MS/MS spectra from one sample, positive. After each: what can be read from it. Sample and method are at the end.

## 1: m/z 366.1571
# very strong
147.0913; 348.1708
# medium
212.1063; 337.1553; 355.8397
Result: Likely metal adduct ion. A better scan would help confirm this. Estimated probability 0.69. It comes off at 3.0 min.

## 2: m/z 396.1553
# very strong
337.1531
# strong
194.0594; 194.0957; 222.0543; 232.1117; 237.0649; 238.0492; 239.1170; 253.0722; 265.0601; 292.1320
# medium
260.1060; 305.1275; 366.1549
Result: Likely metal adduct ion. Estimated probability 0.72. It comes off at 3.0 min.

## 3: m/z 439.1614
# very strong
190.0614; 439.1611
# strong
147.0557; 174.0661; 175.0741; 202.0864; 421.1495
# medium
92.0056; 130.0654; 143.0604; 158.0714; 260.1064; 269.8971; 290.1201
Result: Mass differences fit H2O to 421.1495. Fragments with one fitting formula: 130.0654 C9H8N+. Formula candidates: C22H23N4O6+ 0.31. It comes off at 2.9 min.

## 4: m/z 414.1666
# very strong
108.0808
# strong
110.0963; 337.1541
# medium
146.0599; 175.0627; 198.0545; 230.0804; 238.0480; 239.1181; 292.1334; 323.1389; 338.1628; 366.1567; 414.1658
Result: Fragments with one fitting formula: 110.0963 C7H12N+, 108.0808 C7H10N+. Formula candidates: C21H24N3O6+ 0.29. It comes off at 2.9 min.

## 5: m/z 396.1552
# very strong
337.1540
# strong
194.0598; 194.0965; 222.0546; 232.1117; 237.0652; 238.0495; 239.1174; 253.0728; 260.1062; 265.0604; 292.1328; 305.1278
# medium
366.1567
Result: Likely metal adduct ion. Estimated probability 0.72. It comes off at 2.9 min.

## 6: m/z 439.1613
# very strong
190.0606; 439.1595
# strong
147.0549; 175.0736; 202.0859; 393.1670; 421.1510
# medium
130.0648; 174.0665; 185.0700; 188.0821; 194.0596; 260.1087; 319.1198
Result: Mass differences fit H2O to 421.1510. Formula candidates: C22H23N4O6+ 0.52. The first would be C22H22N4O6 as [M+H]+. It comes off at 2.9 min.

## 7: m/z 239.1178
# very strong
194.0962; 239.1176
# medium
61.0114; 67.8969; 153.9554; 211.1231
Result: Mass differences fit CO to 211.1231, CH3NO to 194.0962. Ion C15H15N2O+, likely [M+H]+ of C15H14N2O; structure open. Estimated probability 0.76. It comes off at 2.9 min.

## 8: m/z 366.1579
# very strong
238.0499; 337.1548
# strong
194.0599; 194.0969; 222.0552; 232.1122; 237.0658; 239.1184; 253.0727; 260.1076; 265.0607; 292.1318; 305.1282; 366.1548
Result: Likely metal adduct ion. Estimated probability 0.71. It comes off at 2.9 min.

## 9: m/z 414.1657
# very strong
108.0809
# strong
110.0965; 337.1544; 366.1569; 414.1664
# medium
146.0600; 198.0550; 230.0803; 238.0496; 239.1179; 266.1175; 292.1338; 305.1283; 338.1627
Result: Fragments with one fitting formula: 110.0965 C7H12N+, 108.0809 C7H10N+. Formula candidates: C21H24N3O6+ 0.32. It comes off at 2.9 min.

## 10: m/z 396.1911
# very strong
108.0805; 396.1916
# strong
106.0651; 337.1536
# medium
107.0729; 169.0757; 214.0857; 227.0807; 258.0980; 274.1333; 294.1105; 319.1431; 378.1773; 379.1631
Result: Ion C22H26N3O4+, likely [M+H]+ of C22H25N3O4; structure open. Estimated probability 0.73. It comes off at 2.3 min.

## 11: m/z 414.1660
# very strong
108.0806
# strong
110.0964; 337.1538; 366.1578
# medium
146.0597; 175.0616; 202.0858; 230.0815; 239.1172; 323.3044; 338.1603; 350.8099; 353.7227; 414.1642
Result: Fragments with one fitting formula: 110.0964 C7H12N+, 108.0806 C7H10N+. Formula candidates: C21H24N3O6+ 0.33. It comes off at 3.0 min.

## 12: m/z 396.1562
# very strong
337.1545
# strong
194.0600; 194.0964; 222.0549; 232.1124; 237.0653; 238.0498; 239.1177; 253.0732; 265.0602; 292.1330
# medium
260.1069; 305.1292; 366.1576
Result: Likely metal adduct ion. Estimated probability 0.72. It comes off at 2.9 min.

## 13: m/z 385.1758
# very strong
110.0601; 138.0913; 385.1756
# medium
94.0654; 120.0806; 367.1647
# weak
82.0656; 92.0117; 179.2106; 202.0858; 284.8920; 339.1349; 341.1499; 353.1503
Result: Ion C21H25N2O5+, likely [M+H]+ of C21H24N2O5; structure open. Estimated probability 0.75. It comes off at 2.4 min.

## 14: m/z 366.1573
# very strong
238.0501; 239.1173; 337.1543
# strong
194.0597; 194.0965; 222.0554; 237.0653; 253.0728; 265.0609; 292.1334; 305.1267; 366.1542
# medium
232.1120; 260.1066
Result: Likely metal adduct ion. Estimated probability 0.71. It comes off at 2.9 min.

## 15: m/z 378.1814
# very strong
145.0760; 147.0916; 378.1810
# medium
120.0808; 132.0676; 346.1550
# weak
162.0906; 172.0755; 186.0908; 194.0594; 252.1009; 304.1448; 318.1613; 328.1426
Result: Tentative composition C22H24N3O3+. Estimated probability 0.89. It comes off at 3.3 min.

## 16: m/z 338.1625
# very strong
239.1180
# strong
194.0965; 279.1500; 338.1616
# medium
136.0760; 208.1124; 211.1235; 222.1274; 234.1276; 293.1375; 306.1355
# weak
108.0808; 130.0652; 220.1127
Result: Unknown. It comes off at 2.9 min.

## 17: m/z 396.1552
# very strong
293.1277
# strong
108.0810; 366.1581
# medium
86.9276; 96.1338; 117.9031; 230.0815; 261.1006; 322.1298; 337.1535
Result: Fragments with one fitting formula: 108.0810 C7H10N+. Formula candidates: C21H22N3O5+ 0.61. The first would be C21H21N3O5 as [M+H]+. It comes off at 2.4 min.

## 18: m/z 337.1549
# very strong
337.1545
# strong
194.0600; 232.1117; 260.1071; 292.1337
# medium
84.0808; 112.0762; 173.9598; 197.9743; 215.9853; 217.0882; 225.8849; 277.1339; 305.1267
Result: Mass differences fit CH4O to 305.1267, CH3NO to 292.1337, C2H4O2 to 277.1339. Ion C20H21N2O3+, likely [M+H]+ of C20H20N2O3; structure open. Estimated probability 0.83. It comes off at 3.0 min.

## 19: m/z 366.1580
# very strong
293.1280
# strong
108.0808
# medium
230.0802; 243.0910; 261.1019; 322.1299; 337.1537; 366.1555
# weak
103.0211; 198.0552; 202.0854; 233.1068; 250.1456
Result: Fragments with one fitting formula: 108.0808 C7H10N+. Formula candidates: C15H28NO7S+ 0.39. It comes off at 2.4 min.

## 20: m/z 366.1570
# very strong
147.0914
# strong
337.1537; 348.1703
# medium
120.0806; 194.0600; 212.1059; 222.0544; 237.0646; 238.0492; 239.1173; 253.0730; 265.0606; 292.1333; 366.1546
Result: Likely metal adduct ion. A better scan would help confirm this. Estimated probability 0.69. It comes off at 3.0 min.

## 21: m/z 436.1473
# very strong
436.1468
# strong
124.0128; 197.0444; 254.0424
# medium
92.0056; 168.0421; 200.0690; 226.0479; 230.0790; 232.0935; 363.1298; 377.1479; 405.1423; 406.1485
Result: Formula candidates: C16H27N3O9P+ 0.11. It comes off at 2.9 min.

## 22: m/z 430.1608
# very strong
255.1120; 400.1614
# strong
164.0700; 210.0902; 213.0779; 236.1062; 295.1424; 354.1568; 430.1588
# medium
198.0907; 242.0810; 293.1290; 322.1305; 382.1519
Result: Formula candidates: C21H24N3O7+ 0.31; C22H28N3O2S2+ 0.09. It comes off at 2.5 min.

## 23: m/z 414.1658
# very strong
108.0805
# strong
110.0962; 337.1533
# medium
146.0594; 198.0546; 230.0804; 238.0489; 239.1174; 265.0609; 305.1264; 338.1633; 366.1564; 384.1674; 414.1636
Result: Fragments with one fitting formula: 110.0962 C7H12N+, 108.0805 C7H10N+. Formula candidates: C21H24N3O6+ 0.37. It comes off at 3.0 min.

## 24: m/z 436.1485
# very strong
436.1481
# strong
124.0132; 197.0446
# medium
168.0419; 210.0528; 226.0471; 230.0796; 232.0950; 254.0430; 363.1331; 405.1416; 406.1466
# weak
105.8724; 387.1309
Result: Formula candidates: C16H27N3O9P+ 0.13. It comes off at 3.0 min.

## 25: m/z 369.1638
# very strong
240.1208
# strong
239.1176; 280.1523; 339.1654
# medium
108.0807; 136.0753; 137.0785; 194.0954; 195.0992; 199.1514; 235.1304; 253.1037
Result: Mass differences fit C5H7NO3 to 240.1208. Fragments with one fitting formula: 108.0807 C7H10N+. It comes off at 2.9 min.

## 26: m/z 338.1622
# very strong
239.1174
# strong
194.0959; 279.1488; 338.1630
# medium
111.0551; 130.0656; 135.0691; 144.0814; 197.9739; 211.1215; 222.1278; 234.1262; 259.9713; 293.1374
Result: Fragments with one fitting formula: 144.0814 C10H10N+, 111.0551 C5H7N2O+. Formula candidates: C18H20N5O2+ 0.29. It comes off at 3.0 min.

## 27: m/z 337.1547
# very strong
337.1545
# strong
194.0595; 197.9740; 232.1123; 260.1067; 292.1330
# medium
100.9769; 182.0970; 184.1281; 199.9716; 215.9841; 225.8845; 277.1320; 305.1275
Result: Mass differences fit CH4O to 305.1275, CH3NO to 292.1330, C2H4O2 to 277.1320. Tentative composition C20H21N2O3+. Estimated probability 0.61. It comes off at 2.9 min.

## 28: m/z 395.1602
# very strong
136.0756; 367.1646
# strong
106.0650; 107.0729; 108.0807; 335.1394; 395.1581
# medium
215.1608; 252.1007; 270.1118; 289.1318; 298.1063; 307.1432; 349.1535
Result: Mass differences fit CO to 367.1646, CH2O2 to 349.1535, C2H4O2 to 335.1394. Ion C22H23N2O5+, likely [M+H]+ of C22H22N2O5; structure open. Estimated probability 0.88. It comes off at 2.6 min.

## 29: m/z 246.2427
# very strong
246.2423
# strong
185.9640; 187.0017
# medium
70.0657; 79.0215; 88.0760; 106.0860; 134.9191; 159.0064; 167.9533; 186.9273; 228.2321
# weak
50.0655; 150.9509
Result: Mass differences fit H2O to 228.2321. Ion C14H32NO2+, likely [M+NH4]+ of C14H28O2; structure open. It comes off at 2.7 min.

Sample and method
Acquired on: LTQ Orbitrap
Preparation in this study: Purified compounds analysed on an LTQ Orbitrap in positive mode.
Study design: A library of purified natural compounds of plant origin from a pharmaceutical natural products collection, run as standards for MS/MS spectral library building. No experimental comparison is designed.
Sample metadata: run type: standard; method: LTQ Orbitrap, positive mode; material: purified plant natural compounds
Data set: MSMS-Chooser-[PF077-STDS-01]
